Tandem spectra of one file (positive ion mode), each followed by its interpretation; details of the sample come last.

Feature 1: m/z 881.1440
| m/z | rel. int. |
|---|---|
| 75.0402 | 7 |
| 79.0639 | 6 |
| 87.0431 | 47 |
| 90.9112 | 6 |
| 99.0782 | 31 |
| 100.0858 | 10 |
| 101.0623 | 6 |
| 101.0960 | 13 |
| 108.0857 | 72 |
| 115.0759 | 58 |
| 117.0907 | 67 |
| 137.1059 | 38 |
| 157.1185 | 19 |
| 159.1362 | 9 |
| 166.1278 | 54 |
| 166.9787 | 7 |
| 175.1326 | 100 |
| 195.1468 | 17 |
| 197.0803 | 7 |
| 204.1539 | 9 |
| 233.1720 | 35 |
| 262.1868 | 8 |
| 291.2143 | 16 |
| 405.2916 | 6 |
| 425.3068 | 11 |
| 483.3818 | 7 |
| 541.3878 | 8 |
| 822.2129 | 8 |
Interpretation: Small ions: 117.0907 C6H13O2+, 115.0759 C6H11O2+, 101.0960 C6H13O+. RT 9.4 min.

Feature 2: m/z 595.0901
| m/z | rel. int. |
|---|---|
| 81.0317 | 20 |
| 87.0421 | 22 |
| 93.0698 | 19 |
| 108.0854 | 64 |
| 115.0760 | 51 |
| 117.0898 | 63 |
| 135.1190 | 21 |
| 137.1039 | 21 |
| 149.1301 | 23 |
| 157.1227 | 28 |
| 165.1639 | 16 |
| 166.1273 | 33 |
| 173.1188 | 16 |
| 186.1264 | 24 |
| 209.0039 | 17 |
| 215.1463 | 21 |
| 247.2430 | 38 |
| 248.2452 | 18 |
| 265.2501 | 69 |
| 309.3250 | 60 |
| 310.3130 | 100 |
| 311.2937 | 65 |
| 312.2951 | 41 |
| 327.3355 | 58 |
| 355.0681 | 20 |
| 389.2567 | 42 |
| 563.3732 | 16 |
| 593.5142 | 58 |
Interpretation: Small ions: 165.1639 C12H21+, 157.1227 C9H17O2+, 93.0698 C7H9+. RT 9.4 min.

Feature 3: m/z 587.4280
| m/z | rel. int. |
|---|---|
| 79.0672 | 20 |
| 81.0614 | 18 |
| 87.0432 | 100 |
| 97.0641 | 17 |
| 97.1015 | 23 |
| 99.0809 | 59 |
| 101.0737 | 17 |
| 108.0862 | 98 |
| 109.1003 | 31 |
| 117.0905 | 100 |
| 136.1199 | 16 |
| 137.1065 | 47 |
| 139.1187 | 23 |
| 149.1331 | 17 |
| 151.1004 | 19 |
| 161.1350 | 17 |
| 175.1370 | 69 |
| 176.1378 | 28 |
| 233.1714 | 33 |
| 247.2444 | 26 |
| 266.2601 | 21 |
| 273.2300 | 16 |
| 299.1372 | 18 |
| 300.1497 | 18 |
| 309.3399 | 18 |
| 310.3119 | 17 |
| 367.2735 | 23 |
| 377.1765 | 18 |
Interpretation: Small ions: 137.1065 C8H13N2+, 109.1003 C8H13+, 99.0809 C6H11O+, 97.1015 C7H13+, 87.0432 C4H7O2+. RT 9.4 min.

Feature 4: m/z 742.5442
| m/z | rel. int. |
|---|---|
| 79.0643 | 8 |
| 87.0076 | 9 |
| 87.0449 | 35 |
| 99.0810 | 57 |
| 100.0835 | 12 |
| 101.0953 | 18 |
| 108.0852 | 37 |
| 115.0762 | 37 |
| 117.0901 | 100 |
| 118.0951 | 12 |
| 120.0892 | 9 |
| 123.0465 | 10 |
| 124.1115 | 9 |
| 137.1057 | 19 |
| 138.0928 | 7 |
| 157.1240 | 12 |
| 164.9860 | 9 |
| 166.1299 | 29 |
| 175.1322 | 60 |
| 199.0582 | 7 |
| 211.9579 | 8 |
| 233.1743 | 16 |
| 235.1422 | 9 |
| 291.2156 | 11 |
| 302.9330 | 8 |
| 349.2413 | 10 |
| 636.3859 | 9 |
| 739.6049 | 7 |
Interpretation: Small ions: 124.1115 C8H14N+, 99.0810 C6H11O+, 87.0076 C3H3O3+. RT 9.4 min.

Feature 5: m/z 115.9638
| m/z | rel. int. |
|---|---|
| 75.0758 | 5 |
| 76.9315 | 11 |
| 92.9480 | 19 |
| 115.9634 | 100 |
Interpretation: Reads as inorganic or metal-containing ion. A better scan would help confirm this. Confidence 0.78. RT 9.4 min.

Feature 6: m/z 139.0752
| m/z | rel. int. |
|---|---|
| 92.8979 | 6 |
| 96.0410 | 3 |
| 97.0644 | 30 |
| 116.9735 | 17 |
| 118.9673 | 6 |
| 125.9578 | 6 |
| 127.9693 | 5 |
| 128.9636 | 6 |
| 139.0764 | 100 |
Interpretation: Likely formula C8H10O2 ([M+H]+, ion C8H11O2+). RT 9.5 min.

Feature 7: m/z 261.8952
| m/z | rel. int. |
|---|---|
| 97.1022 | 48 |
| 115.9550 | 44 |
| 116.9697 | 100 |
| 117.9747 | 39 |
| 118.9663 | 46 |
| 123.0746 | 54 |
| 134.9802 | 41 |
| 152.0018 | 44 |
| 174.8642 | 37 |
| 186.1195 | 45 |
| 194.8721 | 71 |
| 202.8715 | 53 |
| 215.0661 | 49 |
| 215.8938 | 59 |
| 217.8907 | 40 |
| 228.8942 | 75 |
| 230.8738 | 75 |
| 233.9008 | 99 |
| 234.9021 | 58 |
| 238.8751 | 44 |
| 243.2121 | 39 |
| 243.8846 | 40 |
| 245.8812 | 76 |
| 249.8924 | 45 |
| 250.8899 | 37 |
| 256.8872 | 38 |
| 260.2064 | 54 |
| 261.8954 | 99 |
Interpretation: Ion formula probably C4H2BrNNaO6+. A better scan would help confirm this. Some main peaks are unassigned, so the spectrum may be mixed. RT 9.5 min.

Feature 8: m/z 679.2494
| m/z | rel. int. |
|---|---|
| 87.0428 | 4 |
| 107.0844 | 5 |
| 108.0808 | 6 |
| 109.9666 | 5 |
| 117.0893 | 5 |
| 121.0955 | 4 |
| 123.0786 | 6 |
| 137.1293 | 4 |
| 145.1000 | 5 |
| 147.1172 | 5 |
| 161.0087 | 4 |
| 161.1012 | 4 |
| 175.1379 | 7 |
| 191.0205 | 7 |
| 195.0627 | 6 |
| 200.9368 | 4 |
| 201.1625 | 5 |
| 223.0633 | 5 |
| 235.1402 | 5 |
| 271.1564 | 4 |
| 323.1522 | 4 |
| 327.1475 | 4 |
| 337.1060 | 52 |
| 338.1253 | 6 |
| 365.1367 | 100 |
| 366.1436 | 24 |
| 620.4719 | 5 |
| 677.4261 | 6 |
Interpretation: Small ions: 147.1172 C11H15+, 108.0808 C7H10N+. RT 9.5 min.

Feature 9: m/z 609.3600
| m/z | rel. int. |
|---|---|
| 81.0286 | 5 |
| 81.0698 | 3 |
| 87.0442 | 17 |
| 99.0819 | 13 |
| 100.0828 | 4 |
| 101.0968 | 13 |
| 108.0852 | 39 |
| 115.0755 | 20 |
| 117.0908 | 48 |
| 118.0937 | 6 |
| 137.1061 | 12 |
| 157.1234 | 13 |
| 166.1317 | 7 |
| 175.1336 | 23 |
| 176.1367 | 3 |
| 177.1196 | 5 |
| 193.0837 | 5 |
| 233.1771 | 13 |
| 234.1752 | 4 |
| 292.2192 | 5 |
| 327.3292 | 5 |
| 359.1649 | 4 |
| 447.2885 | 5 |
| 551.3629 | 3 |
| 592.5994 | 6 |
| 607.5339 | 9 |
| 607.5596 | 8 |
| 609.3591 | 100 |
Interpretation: Small ions: 117.0908 C6H13O2+, 115.0755 C6H11O2+, 87.0442 C4H7O2+, 81.0698 C6H9+. RT 9.6 min.

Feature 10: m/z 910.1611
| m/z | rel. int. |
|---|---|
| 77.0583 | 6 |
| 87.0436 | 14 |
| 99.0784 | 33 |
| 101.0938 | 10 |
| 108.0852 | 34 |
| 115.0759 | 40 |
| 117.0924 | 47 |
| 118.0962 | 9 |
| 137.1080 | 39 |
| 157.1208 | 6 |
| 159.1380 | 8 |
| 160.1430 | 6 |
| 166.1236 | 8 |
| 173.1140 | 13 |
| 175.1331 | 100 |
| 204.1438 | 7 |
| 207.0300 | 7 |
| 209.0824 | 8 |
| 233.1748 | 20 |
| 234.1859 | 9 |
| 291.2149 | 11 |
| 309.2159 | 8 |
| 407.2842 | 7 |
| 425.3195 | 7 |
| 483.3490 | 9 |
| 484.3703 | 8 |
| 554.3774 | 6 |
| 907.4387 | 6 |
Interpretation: Small ions: 159.1380 C9H19O2+, 115.0759 C6H11O2+, 87.0436 C4H7O2+. RT 9.6 min.

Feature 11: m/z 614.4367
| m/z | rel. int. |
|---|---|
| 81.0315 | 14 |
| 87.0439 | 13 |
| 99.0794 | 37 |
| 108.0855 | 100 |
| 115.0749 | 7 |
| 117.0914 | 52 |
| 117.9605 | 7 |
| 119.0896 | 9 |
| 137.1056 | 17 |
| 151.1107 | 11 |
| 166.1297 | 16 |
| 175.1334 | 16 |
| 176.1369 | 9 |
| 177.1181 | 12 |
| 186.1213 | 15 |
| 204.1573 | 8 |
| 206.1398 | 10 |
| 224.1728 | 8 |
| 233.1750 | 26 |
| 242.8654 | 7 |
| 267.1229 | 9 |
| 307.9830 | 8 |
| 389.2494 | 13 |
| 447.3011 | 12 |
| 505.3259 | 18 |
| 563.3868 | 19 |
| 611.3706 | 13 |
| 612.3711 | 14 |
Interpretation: Small ions: 117.0914 C6H13O2+, 87.0439 C4H7O2+. RT 9.6 min.

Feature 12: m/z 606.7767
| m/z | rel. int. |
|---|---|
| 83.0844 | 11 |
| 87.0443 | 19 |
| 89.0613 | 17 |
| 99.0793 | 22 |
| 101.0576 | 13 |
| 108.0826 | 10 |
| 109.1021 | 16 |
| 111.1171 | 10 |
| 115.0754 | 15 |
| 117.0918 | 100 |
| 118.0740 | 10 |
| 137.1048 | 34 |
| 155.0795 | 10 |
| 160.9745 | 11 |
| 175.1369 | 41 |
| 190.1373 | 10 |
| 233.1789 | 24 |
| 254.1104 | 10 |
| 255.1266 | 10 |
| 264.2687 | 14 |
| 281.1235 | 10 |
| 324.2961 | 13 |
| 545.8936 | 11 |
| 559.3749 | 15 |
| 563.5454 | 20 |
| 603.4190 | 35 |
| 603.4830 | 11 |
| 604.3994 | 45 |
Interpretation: Small ions: 115.0754 C6H11O2+, 111.1171 C8H15+, 87.0443 C4H7O2+. RT 9.7 min.

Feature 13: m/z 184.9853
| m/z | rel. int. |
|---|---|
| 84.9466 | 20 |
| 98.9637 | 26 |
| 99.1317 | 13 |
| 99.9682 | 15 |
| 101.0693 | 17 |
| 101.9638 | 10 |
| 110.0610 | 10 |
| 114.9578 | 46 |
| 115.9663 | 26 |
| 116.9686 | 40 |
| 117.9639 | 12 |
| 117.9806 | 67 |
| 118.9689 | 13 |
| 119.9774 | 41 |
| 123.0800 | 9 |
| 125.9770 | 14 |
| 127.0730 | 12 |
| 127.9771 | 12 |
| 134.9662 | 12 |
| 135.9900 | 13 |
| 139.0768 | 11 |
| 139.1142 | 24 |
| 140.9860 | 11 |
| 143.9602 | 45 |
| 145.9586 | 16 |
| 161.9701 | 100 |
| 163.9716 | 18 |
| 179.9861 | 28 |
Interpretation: Reads as inorganic or metal-containing ion. Confidence 0.65. RT 9.7 min.

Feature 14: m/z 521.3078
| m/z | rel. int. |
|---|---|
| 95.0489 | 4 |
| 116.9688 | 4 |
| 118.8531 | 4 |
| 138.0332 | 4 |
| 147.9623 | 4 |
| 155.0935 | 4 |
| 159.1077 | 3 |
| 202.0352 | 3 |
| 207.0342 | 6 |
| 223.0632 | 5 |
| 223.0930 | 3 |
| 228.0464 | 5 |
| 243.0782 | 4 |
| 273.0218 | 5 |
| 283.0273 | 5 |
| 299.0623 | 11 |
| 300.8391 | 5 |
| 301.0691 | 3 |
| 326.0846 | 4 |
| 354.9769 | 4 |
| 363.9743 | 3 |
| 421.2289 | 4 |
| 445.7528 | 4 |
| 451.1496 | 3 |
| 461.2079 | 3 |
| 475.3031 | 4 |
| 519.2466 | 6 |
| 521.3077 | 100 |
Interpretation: Mass differences fit CH2O2 to 475.3031. Small ions: 95.0489 C6H7O+. RT 9.7 min.

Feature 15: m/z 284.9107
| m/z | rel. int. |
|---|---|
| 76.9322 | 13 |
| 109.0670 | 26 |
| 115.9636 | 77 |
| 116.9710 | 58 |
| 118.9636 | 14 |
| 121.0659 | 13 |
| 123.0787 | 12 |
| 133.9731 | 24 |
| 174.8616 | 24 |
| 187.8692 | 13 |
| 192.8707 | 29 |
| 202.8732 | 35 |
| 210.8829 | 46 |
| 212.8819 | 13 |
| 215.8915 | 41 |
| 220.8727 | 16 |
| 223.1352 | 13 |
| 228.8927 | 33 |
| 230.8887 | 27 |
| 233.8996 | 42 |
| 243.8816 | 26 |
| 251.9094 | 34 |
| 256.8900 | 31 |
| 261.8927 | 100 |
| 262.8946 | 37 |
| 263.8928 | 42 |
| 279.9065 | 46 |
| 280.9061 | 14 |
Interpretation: Reads as inorganic or metal-containing ion. Confidence 0.65. RT 9.8 min.

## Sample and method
Species: Homo sapiens
Instrument: maXis
Extract: 90% EtOH
Treatment: antibiotic use within <1 month
Clinical group: vaginal birth
Material: stool
Study: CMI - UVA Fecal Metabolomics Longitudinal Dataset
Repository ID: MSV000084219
